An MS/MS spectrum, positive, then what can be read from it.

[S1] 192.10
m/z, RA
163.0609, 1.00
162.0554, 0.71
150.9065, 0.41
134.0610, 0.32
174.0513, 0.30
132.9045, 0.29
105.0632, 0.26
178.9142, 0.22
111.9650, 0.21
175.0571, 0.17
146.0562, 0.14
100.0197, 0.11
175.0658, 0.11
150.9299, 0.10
Likely inorganic or metal-containing ion. This scan alone may not settle the call. tR 136 s.

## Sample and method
Organism or sample type: Mus musculus
Acquired on: ABI Sciex 5600 TripleTOF
Treatment: none (chow diet)
Genotype: wild type
Material: serum
Run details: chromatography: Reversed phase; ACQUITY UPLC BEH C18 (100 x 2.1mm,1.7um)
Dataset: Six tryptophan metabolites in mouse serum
